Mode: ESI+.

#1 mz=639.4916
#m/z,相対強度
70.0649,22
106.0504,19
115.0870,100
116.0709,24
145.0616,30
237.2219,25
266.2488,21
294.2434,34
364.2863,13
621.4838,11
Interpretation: Ion C36H67N2O7+, likely [M+H]+ of C36H66N2O7; structure open. Class: Carboxylic acids and derivatives. Retention time: 1229 s.
Peaks: 70.0649 = C4H8N+ | 106.0504 = C3H8NO3+ | 115.0870 = C5H11N2O+ | 116.0709 = C5H10NO2+ | 145.0616 = C5H9N2O3+ | 237.2219 = C16H29O+ | 266.2488 = C17H32NO+ | 294.2434 = C18H32NO2+ | 364.2863 = C22H38NO3+ | 621.4838 = C36H65N2O6+ loss of H2O
Chance of each structure for C36H66N2O7 [M+H]+: CC(C)CCCCCCCC=CCCC(=O)OC(CCCCCCCCCCC(C)C)CC(=O)NCC(=O)NC(CO)C(=O)O 19% | CCCCCC=CCCCCCCCC(=O)OC(CCCCCCCC)CCCCCCC(=O)NCC(=O)NC(CO)C(=O)O 12% | other 69%

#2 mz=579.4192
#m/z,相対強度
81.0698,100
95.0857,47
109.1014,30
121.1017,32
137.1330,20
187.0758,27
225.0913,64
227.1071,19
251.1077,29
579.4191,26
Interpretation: Ion formula probably C41H55O2+. Retention time: 1278 s.
Peaks: 81.0698 = C6H9+ | 95.0857 = C7H11+ | 109.1014 = C8H13+ | 121.1017 = C9H13+ | 137.1330 = C10H17+ | 187.0758 = C12H11O2+ | 225.0913 = C15H13O2+ | 227.1071 = C15H15O2+ | 251.1077 = C17H15O2+ | 579.4191 = precursor

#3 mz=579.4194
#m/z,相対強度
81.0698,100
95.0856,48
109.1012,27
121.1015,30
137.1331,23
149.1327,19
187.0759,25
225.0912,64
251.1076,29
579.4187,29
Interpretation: Ion formula probably C41H55O2+. Retention time: 1279 s.
Peaks: 81.0698 = C6H9+ | 95.0856 = C7H11+ | 109.1012 = C8H13+ | 121.1015 = C9H13+ | 137.1331 = C10H17+ | 149.1327 = C11H17+ | 187.0759 = C12H11O2+ | 225.0912 = C15H13O2+ | 251.1076 = C17H15O2+ | 579.4187 = precursor

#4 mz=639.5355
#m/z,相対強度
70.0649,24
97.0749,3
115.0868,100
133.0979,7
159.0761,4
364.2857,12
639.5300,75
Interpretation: Ion C37H71N2O6+, likely [M+H]+ of C37H70N2O6; structure open. Class: Carboxylic acids and derivatives. Retention time: 1289 s.
Peaks: 70.0649 = C4H8N+ | 115.0868 = C5H11N2O+ | 133.0979 = C5H13N2O2+ | 364.2857 = C22H38NO3+ | 639.5300 = precursor

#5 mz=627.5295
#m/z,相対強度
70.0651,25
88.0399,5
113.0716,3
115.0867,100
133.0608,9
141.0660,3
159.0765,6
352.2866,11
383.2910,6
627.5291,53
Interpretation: Ion formula probably C36H71N2O6+. Class: Carboxylic acids and derivatives. Retention time: 1310 s.
Peaks: 70.0651 = C4H8N+ | 88.0399 = C3H6NO2+ | 115.0867 = C5H11N2O+ | 133.0608 = C4H9N2O3+ | 159.0765 = C6H11N2O3+ | 352.2866 = C21H38NO3+ | 383.2910 = C21H39N2O4+ | 627.5291 = precursor

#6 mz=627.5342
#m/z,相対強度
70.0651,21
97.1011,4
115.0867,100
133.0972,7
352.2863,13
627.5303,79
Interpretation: Ion C36H71N2O6+, likely [M+H]+ of C36H70N2O6; structure open. Class: Carboxylic acids and derivatives. A better scan would help confirm this. Retention time: 1312 s.
Peaks: 70.0651 = C4H8N+ | 115.0867 = C5H11N2O+ | 133.0972 = C5H13N2O2+ | 352.2863 = C21H38NO3+ | 627.5303 = precursor

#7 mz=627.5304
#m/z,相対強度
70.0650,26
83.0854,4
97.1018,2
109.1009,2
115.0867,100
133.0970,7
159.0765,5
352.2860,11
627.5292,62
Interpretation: Ion formula probably C36H71N2O6+. Class: Carboxylic acids and derivatives. Retention time: 1312 s.
Peaks: 70.0650 = C4H8N+ | 115.0867 = C5H11N2O+ | 133.0970 = C5H13N2O2+ | 159.0765 = C6H11N2O3+ | 352.2860 = C21H38NO3+ | 627.5292 = precursor

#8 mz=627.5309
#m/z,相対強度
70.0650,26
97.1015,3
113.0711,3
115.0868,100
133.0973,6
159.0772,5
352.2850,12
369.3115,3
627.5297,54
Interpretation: Ion C36H71N2O6+, likely [M+H]+ of C36H70N2O6; structure open. Class: Carboxylic acids and derivatives. Retention time: 1313 s.
Peaks: 70.0650 = C4H8N+ | 115.0868 = C5H11N2O+ | 133.0973 = C5H13N2O2+ | 159.0772 = C6H11N2O3+ | 352.2850 = C21H38NO3+ | 627.5297 = precursor

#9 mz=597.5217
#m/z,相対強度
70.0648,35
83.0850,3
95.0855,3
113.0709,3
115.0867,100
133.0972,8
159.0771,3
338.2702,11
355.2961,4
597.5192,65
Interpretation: Ion C35H69N2O5+, likely [M+H]+ of C35H68N2O5; structure open. Class: Carboxylic acids and derivatives. Retention time: 1317 s.
Peaks: 70.0648 = C4H8N+ | 115.0867 = C5H11N2O+ | 133.0972 = C5H13N2O2+ | 338.2702 = C20H36NO3+ | 597.5192 = precursor
Chance of each structure for C35H68N2O5 [M+H]+: CCCCCCCCCCCCC(CC(=O)NC(CCCN)C(=O)O)OC(=O)CCCCCCCCCCCC(C)C (in silico) 10% | CC(C)CCCCCCCCCCCC(=O)OC(CCCCCCCCCC(C)C)CC(=O)NC(CCCN)C(=O)O (in silico) 5% | CCCCCCCCCCCCCCC(=O)OC(CCCCCCC)CCCCCCC(=O)NC(CCCN)C(=O)O 3% | 5-amino-2-(9-undecanoyloxynonadecanoylamino)pentanoic acid, CCCCCCCCCCC(=O)OC(CCCCCCCCCC)CCCCCCCC(=O)NC(CCCN)C(=O)O 3% | other 79%

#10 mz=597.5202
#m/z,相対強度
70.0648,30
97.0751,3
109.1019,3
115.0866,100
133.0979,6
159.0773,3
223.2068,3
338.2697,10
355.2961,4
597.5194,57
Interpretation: Ion C35H69N2O5+, likely [M+H]+ of C35H68N2O5; structure open. Class: Carboxylic acids and derivatives. Retention time: 1318 s.
Peaks: 70.0648 = C4H8N+ | 115.0866 = C5H11N2O+ | 133.0979 = C5H13N2O2+ | 338.2697 = C20H36NO3+ | 355.2961 = C20H39N2O3+ | 597.5194 = precursor
Chance of each structure for C35H68N2O5 [M+H]+: CCCCCCCCCCCCC(CC(=O)NC(CCCN)C(=O)O)OC(=O)CCCCCCCCCCCC(C)C (in silico) 10% | CC(C)CCCCCCCCCCCC(=O)OC(CCCCCCCCCC(C)C)CC(=O)NC(CCCN)C(=O)O (in silico) 5% | CCCCCCCCCCCCCCC(=O)OC(CCCCCCC)CCCCCCC(=O)NC(CCCN)C(=O)O 3% | 5-amino-2-(9-undecanoyloxynonadecanoylamino)pentanoic acid, CCCCCCCCCCC(=O)OC(CCCCCCCCCC)CCCCCCCC(=O)NC(CCCN)C(=O)O 3% | other 79%

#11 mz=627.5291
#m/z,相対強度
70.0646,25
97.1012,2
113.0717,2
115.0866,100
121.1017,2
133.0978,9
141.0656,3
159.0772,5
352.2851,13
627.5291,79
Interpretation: Ion formula probably C36H71N2O6+. Class: Carboxylic acids and derivatives. Retention time: 1325 s.
Peaks: 70.0646 = C4H8N+ | 115.0866 = C5H11N2O+ | 133.0978 = C5H13N2O2+ | 159.0772 = C6H11N2O3+ | 352.2851 = C21H38NO3+ | 627.5291 = precursor

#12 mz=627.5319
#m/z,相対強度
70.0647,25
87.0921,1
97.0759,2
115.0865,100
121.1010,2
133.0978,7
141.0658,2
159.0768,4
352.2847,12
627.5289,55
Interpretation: Ion C36H71N2O6+, likely [M+H]+ of C36H70N2O6; structure open. Class: Carboxylic acids and derivatives. Retention time: 1325 s.
Peaks: 70.0647 = C4H8N+ | 115.0865 = C5H11N2O+ | 133.0978 = C5H13N2O2+ | 159.0768 = C6H11N2O3+ | 352.2847 = C21H38NO3+ | 627.5289 = precursor

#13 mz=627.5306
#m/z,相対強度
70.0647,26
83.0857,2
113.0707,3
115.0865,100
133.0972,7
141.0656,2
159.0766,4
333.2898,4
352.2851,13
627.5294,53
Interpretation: Ion C36H71N2O6+, likely [M+H]+ of C36H70N2O6; structure open. Class: Carboxylic acids and derivatives. Retention time: 1326 s.
Peaks: 70.0647 = C4H8N+ | 115.0865 = C5H11N2O+ | 133.0972 = C5H13N2O2+ | 159.0766 = C6H11N2O3+ | 333.2898 = C21H37N2O+ | 352.2851 = C21H38NO3+ | 627.5294 = precursor

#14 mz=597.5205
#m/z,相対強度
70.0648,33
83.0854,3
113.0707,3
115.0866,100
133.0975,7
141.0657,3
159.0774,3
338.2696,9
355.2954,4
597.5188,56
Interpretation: Ion C35H69N2O5+, likely [M+H]+ of C35H68N2O5; structure open. Class: Carboxylic acids and derivatives. Retention time: 1331 s.
Peaks: 70.0648 = C4H8N+ | 115.0866 = C5H11N2O+ | 133.0975 = C5H13N2O2+ | 338.2696 = C20H36NO3+ | 597.5188 = precursor
Chance of each structure for C35H68N2O5 [M+H]+: CCCCCCCCCCCCC(CC(=O)NC(CCCN)C(=O)O)OC(=O)CCCCCCCCCCCC(C)C (in silico) 10% | CC(C)CCCCCCCCCCCC(=O)OC(CCCCCCCCCC(C)C)CC(=O)NC(CCCN)C(=O)O (in silico) 5% | CCCCCCCCCCCCCCC(=O)OC(CCCCCCC)CCCCCCC(=O)NC(CCCN)C(=O)O 3% | 5-amino-2-(9-undecanoyloxynonadecanoylamino)pentanoic acid, CCCCCCCCCCC(=O)OC(CCCCCCCCCC)CCCCCCCC(=O)NC(CCCN)C(=O)O 3% | other 79%

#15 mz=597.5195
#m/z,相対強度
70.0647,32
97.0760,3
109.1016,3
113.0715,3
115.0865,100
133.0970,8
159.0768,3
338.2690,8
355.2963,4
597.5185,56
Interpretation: Ion C35H69N2O5+, likely [M+H]+ of C35H68N2O5; structure open. Class: Carboxylic acids and derivatives. Retention time: 1331 s.
Peaks: 70.0647 = C4H8N+ | 115.0865 = C5H11N2O+ | 133.0970 = C5H13N2O2+ | 338.2690 = C20H36NO3+ | 597.5185 = precursor
Chance of each structure for C35H68N2O5 [M+H]+: CCCCCCCCCCCCC(CC(=O)NC(CCCN)C(=O)O)OC(=O)CCCCCCCCCCCC(C)C (in silico) 10% | CC(C)CCCCCCCCCCCC(=O)OC(CCCCCCCCCC(C)C)CC(=O)NC(CCCN)C(=O)O (in silico) 5% | CCCCCCCCCCCCCCC(=O)OC(CCCCCCC)CCCCCCC(=O)NC(CCCN)C(=O)O 3% | 5-amino-2-(9-undecanoyloxynonadecanoylamino)pentanoic acid, CCCCCCCCCCC(=O)OC(CCCCCCCCCC)CCCCCCCC(=O)NC(CCCN)C(=O)O 3% | other 79%

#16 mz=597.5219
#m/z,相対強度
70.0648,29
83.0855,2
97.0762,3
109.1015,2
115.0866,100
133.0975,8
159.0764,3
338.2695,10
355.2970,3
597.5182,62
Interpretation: Ion C35H69N2O5+, likely [M+H]+ of C35H68N2O5; structure open. Class: Carboxylic acids and derivatives. Retention time: 1332 s.
Peaks: 70.0648 = C4H8N+ | 115.0866 = C5H11N2O+ | 133.0975 = C5H13N2O2+ | 338.2695 = C20H36NO3+ | 597.5182 = precursor
Chance of each structure for C35H68N2O5 [M+H]+: CCCCCCCCCCCCC(CC(=O)NC(CCCN)C(=O)O)OC(=O)CCCCCCCCCCCC(C)C (in silico) 10% | CC(C)CCCCCCCCCCCC(=O)OC(CCCCCCCCCC(C)C)CC(=O)NC(CCCN)C(=O)O (in silico) 5% | CCCCCCCCCCCCCCC(=O)OC(CCCCCCC)CCCCCCC(=O)NC(CCCN)C(=O)O 3% | 5-amino-2-(9-undecanoyloxynonadecanoylamino)pentanoic acid, CCCCCCCCCCC(=O)OC(CCCCCCCCCC)CCCCCCCC(=O)NC(CCCN)C(=O)O 3% | other 79%

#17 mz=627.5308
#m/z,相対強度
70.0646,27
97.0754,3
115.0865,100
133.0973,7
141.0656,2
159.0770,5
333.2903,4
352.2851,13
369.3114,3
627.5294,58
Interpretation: Ion C36H71N2O6+, likely [M+H]+ of C36H70N2O6; structure open. Class: Carboxylic acids and derivatives. Retention time: 1338 s.
Peaks: 70.0646 = C4H8N+ | 115.0865 = C5H11N2O+ | 133.0973 = C5H13N2O2+ | 159.0770 = C6H11N2O3+ | 352.2851 = C21H38NO3+ | 627.5294 = precursor

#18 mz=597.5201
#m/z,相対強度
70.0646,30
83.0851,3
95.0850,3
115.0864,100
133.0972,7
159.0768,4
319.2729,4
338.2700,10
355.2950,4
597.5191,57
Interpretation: Ion C35H69N2O5+, likely [M+H]+ of C35H68N2O5; structure open. Class: Carboxylic acids and derivatives. Retention time: 1344 s.
Peaks: 70.0646 = C4H8N+ | 115.0864 = C5H11N2O+ | 133.0972 = C5H13N2O2+ | 319.2729 = C20H35N2O+ | 338.2700 = C20H36NO3+ | 597.5191 = precursor
Chance of each structure for C35H68N2O5 [M+H]+: CCCCCCCCCCCCC(CC(=O)NC(CCCN)C(=O)O)OC(=O)CCCCCCCCCCCC(C)C (in silico) 10% | CC(C)CCCCCCCCCCCC(=O)OC(CCCCCCCCCC(C)C)CC(=O)NC(CCCN)C(=O)O (in silico) 5% | CCCCCCCCCCCCCCC(=O)OC(CCCCCCC)CCCCCCC(=O)NC(CCCN)C(=O)O 3% | 5-amino-2-(9-undecanoyloxynonadecanoylamino)pentanoic acid, CCCCCCCCCCC(=O)OC(CCCCCCCCCC)CCCCCCCC(=O)NC(CCCN)C(=O)O 3% | other 79%

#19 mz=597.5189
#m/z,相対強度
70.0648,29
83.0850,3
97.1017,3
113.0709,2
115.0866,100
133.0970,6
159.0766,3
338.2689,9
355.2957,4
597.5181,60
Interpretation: Ion C35H69N2O5+, likely [M+H]+ of C35H68N2O5; structure open. Class: Carboxylic acids and derivatives. Retention time: 1345 s.
Peaks: 70.0648 = C4H8N+ | 115.0866 = C5H11N2O+ | 133.0970 = C5H13N2O2+ | 338.2689 = C20H36NO3+ | 355.2957 = C20H39N2O3+ | 597.5181 = precursor
Chance of each structure for C35H68N2O5 [M+H]+: CCCCCCCCCCCCC(CC(=O)NC(CCCN)C(=O)O)OC(=O)CCCCCCCCCCCC(C)C (in silico) 10% | CC(C)CCCCCCCCCCCC(=O)OC(CCCCCCCCCC(C)C)CC(=O)NC(CCCN)C(=O)O (in silico) 5% | CCCCCCCCCCCCCCC(=O)OC(CCCCCCC)CCCCCCC(=O)NC(CCCN)C(=O)O 3% | 5-amino-2-(9-undecanoyloxynonadecanoylamino)pentanoic acid, CCCCCCCCCCC(=O)OC(CCCCCCCCCC)CCCCCCCC(=O)NC(CCCN)C(=O)O 3% | other 79%

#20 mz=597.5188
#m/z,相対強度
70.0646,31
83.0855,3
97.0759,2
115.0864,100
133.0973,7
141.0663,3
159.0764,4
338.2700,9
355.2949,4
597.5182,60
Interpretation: Ion C35H69N2O5+, likely [M+H]+ of C35H68N2O5; structure open. Class: Carboxylic acids and derivatives. Retention time: 1356 s.
Peaks: 70.0646 = C4H8N+ | 115.0864 = C5H11N2O+ | 133.0973 = C5H13N2O2+ | 338.2700 = C20H36NO3+ | 355.2949 = C20H39N2O3+ | 597.5182 = precursor
Chance of each structure for C35H68N2O5 [M+H]+: CCCCCCCCCCCCC(CC(=O)NC(CCCN)C(=O)O)OC(=O)CCCCCCCCCCCC(C)C (in silico) 10% | CC(C)CCCCCCCCCCCC(=O)OC(CCCCCCCCCC(C)C)CC(=O)NC(CCCN)C(=O)O (in silico) 5% | CCCCCCCCCCCCCCC(=O)OC(CCCCCCC)CCCCCCC(=O)NC(CCCN)C(=O)O 3% | 5-amino-2-(9-undecanoyloxynonadecanoylamino)pentanoic acid, CCCCCCCCCCC(=O)OC(CCCCCCCCCC)CCCCCCCC(=O)NC(CCCN)C(=O)O 3% | other 79%

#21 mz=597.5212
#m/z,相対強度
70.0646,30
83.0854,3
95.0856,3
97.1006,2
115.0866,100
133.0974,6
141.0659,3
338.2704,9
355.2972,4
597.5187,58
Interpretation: Ion C35H69N2O5+, likely [M+H]+ of C35H68N2O5; structure open. Class: Carboxylic acids and derivatives. Retention time: 1357 s.
Peaks: 70.0646 = C4H8N+ | 115.0866 = C5H11N2O+ | 133.0974 = C5H13N2O2+ | 338.2704 = C20H36NO3+ | 597.5187 = precursor
Chance of each structure for C35H68N2O5 [M+H]+: CCCCCCCCCCCCC(CC(=O)NC(CCCN)C(=O)O)OC(=O)CCCCCCCCCCCC(C)C (in silico) 10% | CC(C)CCCCCCCCCCCC(=O)OC(CCCCCCCCCC(C)C)CC(=O)NC(CCCN)C(=O)O (in silico) 5% | CCCCCCCCCCCCCCC(=O)OC(CCCCCCC)CCCCCCC(=O)NC(CCCN)C(=O)O 3% | 5-amino-2-(9-undecanoyloxynonadecanoylamino)pentanoic acid, CCCCCCCCCCC(=O)OC(CCCCCCCCCC)CCCCCCCC(=O)NC(CCCN)C(=O)O 3% | other 79%

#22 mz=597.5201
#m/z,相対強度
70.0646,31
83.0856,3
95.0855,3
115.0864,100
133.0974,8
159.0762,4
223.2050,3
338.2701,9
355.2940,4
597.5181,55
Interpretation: Ion C35H69N2O5+, likely [M+H]+ of C35H68N2O5; structure open. Class: Carboxylic acids and derivatives. Retention time: 1357 s.
Peaks: 70.0646 = C4H8N+ | 115.0864 = C5H11N2O+ | 133.0974 = C5H13N2O2+ | 338.2701 = C20H36NO3+ | 355.2940 = C20H39N2O3+ | 597.5181 = precursor
Chance of each structure for C35H68N2O5 [M+H]+: CCCCCCCCCCCCC(CC(=O)NC(CCCN)C(=O)O)OC(=O)CCCCCCCCCCCC(C)C (in silico) 10% | CC(C)CCCCCCCCCCCC(=O)OC(CCCCCCCCCC(C)C)CC(=O)NC(CCCN)C(=O)O (in silico) 5% | CCCCCCCCCCCCCCC(=O)OC(CCCCCCC)CCCCCCC(=O)NC(CCCN)C(=O)O 3% | 5-amino-2-(9-undecanoyloxynonadecanoylamino)pentanoic acid, CCCCCCCCCCC(=O)OC(CCCCCCCCCC)CCCCCCCC(=O)NC(CCCN)C(=O)O 3% | other 79%

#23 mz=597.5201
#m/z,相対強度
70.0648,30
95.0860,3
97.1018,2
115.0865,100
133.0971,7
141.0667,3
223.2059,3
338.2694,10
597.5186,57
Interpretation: Ion C35H69N2O5+, likely [M+H]+ of C35H68N2O5; structure open. Class: Carboxylic acids and derivatives. Retention time: 1369 s.
Peaks: 70.0648 = C4H8N+ | 115.0865 = C5H11N2O+ | 133.0971 = C5H13N2O2+ | 338.2694 = C20H36NO3+ | 597.5186 = precursor
Chance of each structure for C35H68N2O5 [M+H]+: CCCCCCCCCCCCC(CC(=O)NC(CCCN)C(=O)O)OC(=O)CCCCCCCCCCCC(C)C (in silico) 10% | CC(C)CCCCCCCCCCCC(=O)OC(CCCCCCCCCC(C)C)CC(=O)NC(CCCN)C(=O)O (in silico) 5% | CCCCCCCCCCCCCCC(=O)OC(CCCCCCC)CCCCCCC(=O)NC(CCCN)C(=O)O 3% | 5-amino-2-(9-undecanoyloxynonadecanoylamino)pentanoic acid, CCCCCCCCCCC(=O)OC(CCCCCCCCCC)CCCCCCCC(=O)NC(CCCN)C(=O)O 3% | other 79%

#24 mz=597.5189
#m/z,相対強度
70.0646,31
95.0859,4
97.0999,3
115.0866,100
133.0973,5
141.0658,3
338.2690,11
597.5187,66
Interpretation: Ion C35H69N2O5+, likely [M+H]+ of C35H68N2O5; structure open. Class: Carboxylic acids and derivatives. Retention time: 1370 s.
Peaks: 70.0646 = C4H8N+ | 95.0859 = C7H11+ | 115.0866 = C5H11N2O+ | 133.0973 = C5H13N2O2+ | 338.2690 = C20H36NO3+ | 597.5187 = precursor
Chance of each structure for C35H68N2O5 [M+H]+: CCCCCCCCCCCCC(CC(=O)NC(CCCN)C(=O)O)OC(=O)CCCCCCCCCCCC(C)C (in silico) 10% | CC(C)CCCCCCCCCCCC(=O)OC(CCCCCCCCCC(C)C)CC(=O)NC(CCCN)C(=O)O (in silico) 5% | CCCCCCCCCCCCCCC(=O)OC(CCCCCCC)CCCCCCC(=O)NC(CCCN)C(=O)O 3% | 5-amino-2-(9-undecanoyloxynonadecanoylamino)pentanoic acid, CCCCCCCCCCC(=O)OC(CCCCCCCCCC)CCCCCCCC(=O)NC(CCCN)C(=O)O 3% | other 79%

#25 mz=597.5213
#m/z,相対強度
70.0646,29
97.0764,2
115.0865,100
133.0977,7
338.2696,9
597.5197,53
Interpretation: Ion C35H69N2O5+, likely [M+H]+ of C35H68N2O5; structure open. Class: Carboxylic acids and derivatives. Retention time: 1370 s.
Peaks: 70.0646 = C4H8N+ | 115.0865 = C5H11N2O+ | 133.0977 = C5H13N2O2+ | 338.2696 = C20H36NO3+ | 597.5197 = precursor
Chance of each structure for C35H68N2O5 [M+H]+: 5-amino-2-(9-dodecanoyloxyoctadecanoylamino)pentanoic acid, CCCCCCCCCCCC(=O)OC(CCCCCCCCC)CCCCCCCC(=O)NC(CCCN)C(=O)O 13% | 5-amino-2-(9-decanoyloxyicosanoylamino)pentanoic acid, CCCCCCCCCCCC(CCCCCCCC(=O)NC(CCCN)C(=O)O)OC(=O)CCCCCCCCC 12% | 5-amino-2-(9-undecanoyloxynonadecanoylamino)pentanoic acid, CCCCCCCCCCC(=O)OC(CCCCCCCCCC)CCCCCCCC(=O)NC(CCCN)C(=O)O 11% | CCCCCCCCCCCCCCCC(=O)OC(CCCCCC)CCCCCCC(=O)NC(CCCN)C(=O)O 4% | other 60%

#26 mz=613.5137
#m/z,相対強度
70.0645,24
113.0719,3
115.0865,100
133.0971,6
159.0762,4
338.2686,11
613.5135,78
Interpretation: Ion C35H69N2O6+, likely [M+H]+ of C35H68N2O6; structure open. Class: Carboxylic acids and derivatives. A better scan would help confirm this. Retention time: 1390 s.
Peaks: 70.0645 = C4H8N+ | 115.0865 = C5H11N2O+ | 133.0971 = C5H13N2O2+ | 338.2686 = C20H36NO3+ | 613.5135 = precursor
Chance of each structure for C35H68N2O6 [M+H]+: CC(C)CCCCCCCCCC(O)CC(=O)OC(CCCCCCCCCC(C)C)CC(=O)NC(CCCN)C(=O)O (in silico) 12% | other 88%

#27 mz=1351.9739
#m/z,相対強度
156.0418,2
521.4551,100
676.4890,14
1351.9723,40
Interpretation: The ion is C72H141N2O16P2+. Another ion of the same compound would help confirm this. Much of the strong signal is not assigned to this ion. Retention time: 1425 s.

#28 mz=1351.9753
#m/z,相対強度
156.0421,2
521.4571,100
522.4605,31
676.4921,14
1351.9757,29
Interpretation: Ion formula probably C72H141N2O16P2+. Another ion of the same compound would help confirm this. Much of the strong signal is not assigned to this ion. Retention time: 1439 s.

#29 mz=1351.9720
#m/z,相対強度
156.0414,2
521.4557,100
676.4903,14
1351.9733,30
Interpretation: The ion is C72H141N2O16P2+. Another ion of the same compound would help confirm this. Much of the strong signal is not assigned to this ion. Retention time: 1440 s.

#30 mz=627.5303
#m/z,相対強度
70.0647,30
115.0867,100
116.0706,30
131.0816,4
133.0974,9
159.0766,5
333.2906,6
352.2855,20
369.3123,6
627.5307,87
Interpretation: Ion C36H71N2O6+, likely [M+H]+ of C36H70N2O6; structure open. Class: Carboxylic acids and derivatives. Retention time: 1442 s.
Peaks: 70.0647 = C4H8N+ | 115.0867 = C5H11N2O+ | 116.0706 = C5H10NO2+ | 133.0974 = C5H13N2O2+ | 159.0766 = C6H11N2O3+ | 333.2906 = C21H37N2O+ | 352.2855 = C21H38NO3+ | 369.3123 = C21H41N2O3+ | 627.5307 = precursor

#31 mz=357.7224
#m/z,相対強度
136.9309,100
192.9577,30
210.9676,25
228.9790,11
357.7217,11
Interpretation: Likely inorganic or metal-containing ion. Retention time: 1445 s.

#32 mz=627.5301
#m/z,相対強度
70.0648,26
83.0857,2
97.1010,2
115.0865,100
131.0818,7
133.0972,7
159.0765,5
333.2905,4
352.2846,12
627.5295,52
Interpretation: Ion C36H71N2O6+, likely [M+H]+ of C36H70N2O6; structure open. Class: Carboxylic acids and derivatives. Retention time: 1458 s.
Peaks: 70.0648 = C4H8N+ | 115.0865 = C5H11N2O+ | 131.0818 = C5H11N2O2+ | 133.0972 = C5H13N2O2+ | 159.0765 = C6H11N2O3+ | 352.2846 = C21H38NO3+ | 627.5295 = precursor

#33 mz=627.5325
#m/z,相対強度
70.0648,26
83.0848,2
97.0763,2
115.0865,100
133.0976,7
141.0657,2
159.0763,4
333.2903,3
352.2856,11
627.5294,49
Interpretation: Ion C36H71N2O6+, likely [M+H]+ of C36H70N2O6; structure open. Class: Carboxylic acids and derivatives. Retention time: 1459 s.
Peaks: 70.0648 = C4H8N+ | 115.0865 = C5H11N2O+ | 133.0976 = C5H13N2O2+ | 352.2856 = C21H38NO3+ | 627.5294 = precursor

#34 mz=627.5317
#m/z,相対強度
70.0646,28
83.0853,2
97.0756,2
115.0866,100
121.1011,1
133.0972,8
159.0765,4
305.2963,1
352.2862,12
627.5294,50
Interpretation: Ion formula probably C36H71N2O6+. Class: Carboxylic acids and derivatives. Retention time: 1460 s.
Peaks: 70.0646 = C4H8N+ | 115.0866 = C5H11N2O+ | 133.0972 = C5H13N2O2+ | 159.0765 = C6H11N2O3+ | 352.2862 = C21H38NO3+ | 627.5294 = precursor

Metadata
Sample origin: Tenacibaculum
Mass spectrometer: impact II
Medium: agar
Extract: Lyophilized
Strain: Cn-5-34
Project: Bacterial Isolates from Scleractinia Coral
